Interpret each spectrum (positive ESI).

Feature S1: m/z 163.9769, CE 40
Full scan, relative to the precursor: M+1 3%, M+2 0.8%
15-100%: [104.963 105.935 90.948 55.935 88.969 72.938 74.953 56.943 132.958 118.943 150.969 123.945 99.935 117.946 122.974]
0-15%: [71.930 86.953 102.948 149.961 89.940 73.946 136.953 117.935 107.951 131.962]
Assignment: Reads as inorganic or metal-containing ion. It comes off at 0.5 min.

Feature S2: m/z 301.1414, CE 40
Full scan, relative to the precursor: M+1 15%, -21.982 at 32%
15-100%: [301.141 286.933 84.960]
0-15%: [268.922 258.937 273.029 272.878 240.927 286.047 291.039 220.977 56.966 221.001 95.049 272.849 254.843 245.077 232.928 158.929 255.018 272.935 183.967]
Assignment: Ion formula C16H22NaO4+; adduct and structure open. This ion alone may not settle the call. It comes off at 0.5 min.

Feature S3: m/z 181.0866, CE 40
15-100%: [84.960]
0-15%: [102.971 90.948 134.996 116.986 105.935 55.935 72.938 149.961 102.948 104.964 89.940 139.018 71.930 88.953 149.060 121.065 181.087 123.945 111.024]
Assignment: Best ion formula, uncertain: C10H13O3+. This ion alone may not settle the call. Much of the strong signal is not assigned to this ion. The spectrum may be mixed. It comes off at 0.5 min.

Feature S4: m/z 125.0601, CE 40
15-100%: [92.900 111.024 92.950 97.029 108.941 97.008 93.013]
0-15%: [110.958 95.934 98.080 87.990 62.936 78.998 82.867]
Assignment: Best ion formula, uncertain: C7H9O2+. This scan alone may not settle the call. Much of the strong signal is not assigned to this ion. The spectrum may be mixed. It comes off at 0.5 min.

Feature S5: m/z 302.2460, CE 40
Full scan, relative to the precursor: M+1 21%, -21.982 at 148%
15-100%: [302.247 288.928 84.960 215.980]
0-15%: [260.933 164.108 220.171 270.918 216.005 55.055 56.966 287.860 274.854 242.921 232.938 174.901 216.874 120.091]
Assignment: Best ion formula, uncertain: C18H33NNaO+. This ion alone may not settle the call. It comes off at 0.5 min.

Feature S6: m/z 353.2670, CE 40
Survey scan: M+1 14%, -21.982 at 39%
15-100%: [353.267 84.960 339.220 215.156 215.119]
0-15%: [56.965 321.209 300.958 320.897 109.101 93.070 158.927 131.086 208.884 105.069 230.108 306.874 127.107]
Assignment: Best ion formula, uncertain: C19H38NaO4+. This ion alone may not settle the call. Much of the strong signal is not assigned to this ion. It comes off at 0.5 min.

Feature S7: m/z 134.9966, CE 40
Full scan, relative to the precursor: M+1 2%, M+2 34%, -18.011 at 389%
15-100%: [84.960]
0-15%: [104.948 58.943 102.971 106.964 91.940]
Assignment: Reads as inorganic or metal-containing ion. It comes off at 0.5 min.

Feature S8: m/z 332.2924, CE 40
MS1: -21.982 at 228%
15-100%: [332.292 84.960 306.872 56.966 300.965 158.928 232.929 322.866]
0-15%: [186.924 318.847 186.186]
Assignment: Best ion formula, uncertain: C20H39NNaO+. This ion alone may not settle the call. Much of the strong signal is not assigned to this ion. It comes off at 0.5 min.

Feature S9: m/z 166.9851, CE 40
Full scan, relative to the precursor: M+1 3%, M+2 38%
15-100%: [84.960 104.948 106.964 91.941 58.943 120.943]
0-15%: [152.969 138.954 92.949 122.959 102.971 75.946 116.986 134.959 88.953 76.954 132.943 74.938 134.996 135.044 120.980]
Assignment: Reads as inorganic or metal-containing ion. It comes off at 0.5 min.

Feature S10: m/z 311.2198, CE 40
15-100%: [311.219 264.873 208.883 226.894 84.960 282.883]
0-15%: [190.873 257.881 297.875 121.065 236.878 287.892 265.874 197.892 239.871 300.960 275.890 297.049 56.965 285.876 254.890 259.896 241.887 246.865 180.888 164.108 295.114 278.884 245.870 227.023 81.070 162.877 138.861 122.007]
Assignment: Best ion formula, uncertain: C16H32NaO4+. This ion alone may not settle the call. Much of the strong signal is not assigned to this ion. The spectrum may be mixed. It comes off at 0.5 min.

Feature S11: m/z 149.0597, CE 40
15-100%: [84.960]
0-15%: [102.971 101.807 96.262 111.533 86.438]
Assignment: Reads as inorganic or metal-containing ion. This scan alone may not settle the call. The spectrum may be mixed. It comes off at 0.5 min.

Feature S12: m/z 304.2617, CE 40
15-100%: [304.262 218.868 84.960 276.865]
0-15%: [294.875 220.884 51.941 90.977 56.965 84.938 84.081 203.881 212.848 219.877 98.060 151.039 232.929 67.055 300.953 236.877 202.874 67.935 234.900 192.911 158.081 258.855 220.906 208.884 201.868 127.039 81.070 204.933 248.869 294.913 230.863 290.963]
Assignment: By mass alone: 98.060 C5H8NO+, 84.081 C5H10N+, 81.070 C6H9+, 67.055 C5H7+. Formula: undetermined. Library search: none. The spectrum may be mixed. It comes off at 0.5 min.

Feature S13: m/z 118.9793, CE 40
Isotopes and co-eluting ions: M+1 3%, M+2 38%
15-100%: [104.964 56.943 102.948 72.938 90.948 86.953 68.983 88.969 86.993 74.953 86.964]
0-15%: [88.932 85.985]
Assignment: Reads as inorganic or metal-containing ion. It comes off at 0.5 min.

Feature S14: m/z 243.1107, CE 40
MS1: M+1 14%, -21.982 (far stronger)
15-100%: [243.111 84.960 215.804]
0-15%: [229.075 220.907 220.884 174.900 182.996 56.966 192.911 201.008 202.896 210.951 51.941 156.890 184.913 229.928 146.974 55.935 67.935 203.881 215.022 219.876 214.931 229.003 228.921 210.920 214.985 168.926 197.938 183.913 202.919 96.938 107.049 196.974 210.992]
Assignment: Ion formula C12H16N2NaO2+; adduct and structure open. This ion alone may not settle the call. It comes off at 0.5 min.

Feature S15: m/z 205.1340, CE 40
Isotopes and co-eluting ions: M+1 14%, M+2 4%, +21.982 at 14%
15-100%: [205.133 [C12H17N2O+ precursor] 58.066 [C3H8N+]]
0-15%: [191.972 177.957 145.967 84.960 158.997 190.997 177.007 163.977 146.060 [C9H8NO+ (C3H9N lost)] 83.930 159.081 [C11H11O+ (CH6N2 lost)] 56.966 140.986 98.976 159.946 127.956 188.071 110.975]
Assignment: Best ion formula, uncertain: C12H17N2O+. The call may need more than this one scan. It comes off at 0.5 min.
Chance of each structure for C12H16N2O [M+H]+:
N-Methylcytisine, CN1CC2CC(C1)c1cccc(=O)n1C2 (0.36)
none of these (0.64)

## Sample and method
Organism: Triticum aestivum
MS platform: Thermo Q Exactive HF-X Orbitrap
Material: grain
Method: positive polarity, C18
Extract: 80% methanol
Strain: Zhoumai 22
This injection: chromatography: Reversed phase; Thermo Hypersil GOLD C18 (100 x 2.1mm, 1.9um); cultivar: ZM22
Study: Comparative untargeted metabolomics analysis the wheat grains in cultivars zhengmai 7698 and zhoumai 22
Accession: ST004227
